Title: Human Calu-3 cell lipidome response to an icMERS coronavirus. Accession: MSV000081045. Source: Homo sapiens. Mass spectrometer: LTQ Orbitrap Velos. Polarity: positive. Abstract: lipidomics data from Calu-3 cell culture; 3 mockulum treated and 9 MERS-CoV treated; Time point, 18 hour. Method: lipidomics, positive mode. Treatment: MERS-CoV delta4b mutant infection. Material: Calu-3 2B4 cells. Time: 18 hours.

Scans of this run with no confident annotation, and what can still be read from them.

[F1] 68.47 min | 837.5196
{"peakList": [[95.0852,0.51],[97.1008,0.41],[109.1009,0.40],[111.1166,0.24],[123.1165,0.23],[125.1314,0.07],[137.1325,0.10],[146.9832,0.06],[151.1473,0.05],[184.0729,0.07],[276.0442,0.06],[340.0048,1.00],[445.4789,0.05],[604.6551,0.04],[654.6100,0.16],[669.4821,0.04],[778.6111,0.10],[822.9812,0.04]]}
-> Small ions: 137.1325 C10H17+, 123.1165 C9H15+, 111.1166 C8H15+, 109.1009 C8H13+, 97.1008 C7H13+, 95.0852 C7H11+.

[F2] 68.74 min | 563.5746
{"peakList": [[471.5509,0.04],[473.5326,0.02],[489.5502,0.23],[491.5430,0.03],[509.5654,1.00,"C35H73O+ loss of C3H2O"],[545.6002,0.02]]}
-> Best ion formula, uncertain: C38H75O2+. A better scan would help confirm this. Confidence 0.78.

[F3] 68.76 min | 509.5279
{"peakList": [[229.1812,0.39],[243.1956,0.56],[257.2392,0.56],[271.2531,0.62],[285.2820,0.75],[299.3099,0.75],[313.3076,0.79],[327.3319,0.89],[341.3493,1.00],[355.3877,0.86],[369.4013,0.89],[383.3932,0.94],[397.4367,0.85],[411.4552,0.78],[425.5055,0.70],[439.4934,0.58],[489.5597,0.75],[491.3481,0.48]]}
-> Best ion formula, uncertain: C34H69O2+. Much of the strong signal is not assigned to this ion.

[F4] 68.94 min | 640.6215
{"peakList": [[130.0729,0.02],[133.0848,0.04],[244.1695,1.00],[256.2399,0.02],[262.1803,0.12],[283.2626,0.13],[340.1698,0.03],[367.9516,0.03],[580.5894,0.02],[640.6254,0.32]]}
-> Best ion formula, uncertain: C40H82NO4+. A better scan would help confirm this.

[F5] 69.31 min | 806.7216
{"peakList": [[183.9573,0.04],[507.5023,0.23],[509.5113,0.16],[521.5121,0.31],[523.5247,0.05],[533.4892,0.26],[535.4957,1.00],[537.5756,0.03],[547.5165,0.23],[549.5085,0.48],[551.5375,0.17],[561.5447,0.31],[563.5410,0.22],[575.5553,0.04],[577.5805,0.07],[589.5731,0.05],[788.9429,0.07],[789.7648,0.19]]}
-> Best ion formula, uncertain: C50H96NO6+.

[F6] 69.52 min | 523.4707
{"peakList": [[95.0852,0.64,"C7H11+"],[97.1009,0.18,"C7H13+"],[109.1010,0.43,"C8H13+"],[111.1166,0.12,"C8H15+"],[121.1009,0.02],[123.1167,0.26,"C9H15+"],[137.1324,0.14,"C10H17+"],[151.1481,0.04,"C11H19+"],[165.1633,0.02],[193.1949,0.04,"C14H25+"],[211.2057,0.24,"C14H27O+"],[221.2268,0.03,"C16H29+"],[239.2369,0.14,"C16H31O+"],[254.2841,0.07],[268.3003,0.03],[282.3157,0.03],[296.3309,0.02],[523.4708,1.00,"precursor"]]}
-> Best ion formula, uncertain: C33H63O4+.

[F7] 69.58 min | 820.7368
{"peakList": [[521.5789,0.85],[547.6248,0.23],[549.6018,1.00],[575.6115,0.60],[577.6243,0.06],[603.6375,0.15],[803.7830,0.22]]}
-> Best ion formula, uncertain: C51H98NO6+. A better scan would help confirm this.

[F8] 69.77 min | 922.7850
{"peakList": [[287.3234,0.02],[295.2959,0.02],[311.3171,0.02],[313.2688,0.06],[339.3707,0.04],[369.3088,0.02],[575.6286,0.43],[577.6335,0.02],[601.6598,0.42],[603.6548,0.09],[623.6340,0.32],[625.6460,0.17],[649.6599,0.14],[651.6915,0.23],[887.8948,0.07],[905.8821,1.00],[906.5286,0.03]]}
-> Best ion formula, uncertain: C59H104NO6+.

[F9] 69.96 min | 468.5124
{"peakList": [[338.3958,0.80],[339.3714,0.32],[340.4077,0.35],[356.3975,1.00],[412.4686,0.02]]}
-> Ion formula C31H66NO+; adduct and structure open. A better scan would help confirm this. Much of the strong signal is not assigned to this ion.

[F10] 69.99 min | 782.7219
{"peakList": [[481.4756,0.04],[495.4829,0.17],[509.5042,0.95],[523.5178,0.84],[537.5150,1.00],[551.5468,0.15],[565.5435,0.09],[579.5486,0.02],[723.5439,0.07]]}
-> Ion formula C48H96NO6+; adduct and structure open.

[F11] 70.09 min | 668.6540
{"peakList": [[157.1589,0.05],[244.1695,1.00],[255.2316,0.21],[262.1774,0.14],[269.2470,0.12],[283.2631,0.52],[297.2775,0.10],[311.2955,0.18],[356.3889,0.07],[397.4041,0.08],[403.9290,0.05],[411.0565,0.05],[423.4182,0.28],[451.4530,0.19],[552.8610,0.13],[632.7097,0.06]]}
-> Ion formula C42H86NO4+; adduct and structure open.

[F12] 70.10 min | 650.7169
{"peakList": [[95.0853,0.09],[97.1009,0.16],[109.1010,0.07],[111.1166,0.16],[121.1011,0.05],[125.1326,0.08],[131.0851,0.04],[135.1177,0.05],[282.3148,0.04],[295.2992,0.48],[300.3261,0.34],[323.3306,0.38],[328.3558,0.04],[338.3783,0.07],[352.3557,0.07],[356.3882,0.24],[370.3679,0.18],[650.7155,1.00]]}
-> Formula candidates: C44H92NO+ (84% of fragment height). Assuming C44H92NO+: fragment formulas: 356.3882 C23H50NO+, 338.3783 C23H48N+, 328.3558 C21H46NO+, 323.3306 C22H43O+, 300.3261 C19H42NO+, 295.2992 C20H39O+, 282.3148 C19H40N+, 125.1326 C9H17+, 111.1166 C8H15+, 109.1010 C8H13+, 97.1009 C7H13+, 95.0853 C7H11+.

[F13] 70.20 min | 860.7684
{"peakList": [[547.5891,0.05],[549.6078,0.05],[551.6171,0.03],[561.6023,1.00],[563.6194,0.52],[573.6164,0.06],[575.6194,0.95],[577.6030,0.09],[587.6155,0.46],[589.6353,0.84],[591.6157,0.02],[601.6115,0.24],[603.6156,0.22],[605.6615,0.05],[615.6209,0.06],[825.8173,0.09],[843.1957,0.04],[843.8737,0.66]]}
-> Best ion formula, uncertain: C54H102NO6+.

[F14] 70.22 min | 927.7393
{"peakList": [[351.2688,0.18,"C25H35O+"],[577.6174,0.15],[579.6328,0.06],[580.6586,0.07],[599.5980,0.97,"C38H79O4+"],[600.5963,0.11],[623.6418,0.06],[626.6765,0.03],[627.6340,0.05],[643.6776,0.06],[645.5977,0.90,"C46H77O+"],[646.6108,0.11],[649.6150,0.06,"C42H81O4+"],[671.6019,1.00],[672.5723,0.13],[673.6155,0.06],[909.9276,0.22],[910.9121,0.08]]}
-> Ion formula C59H100NaO6+; adduct and structure open. Class: Glycerolipids. A better scan would help confirm this. Confidence 0.96.

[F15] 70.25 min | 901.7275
{"peakList": [[95.0852,0.03,"C7H11+"],[97.1008,0.01,"C7H13+"],[109.1010,0.02,"C8H13+"],[123.1164,0.01,"C9H15+"],[184.0732,0.03,"C9H12O4+•"],[351.2297,0.06,"C22H32NaO2+"],[551.5021,0.12],[573.4844,0.08,"C35H66NaO4+"],[579.5239,0.01],[602.5181,0.01],[617.4531,0.02,"C39H62NaO4+"],[623.5015,0.09],[627.5256,0.02],[628.5297,0.02],[645.4845,0.21,"C41H66NaO4+"],[673.5132,0.02],[788.6175,0.02],[901.7215,1.00,"precursor"]]}
-> Best ion formula, uncertain: C57H98NaO6+.
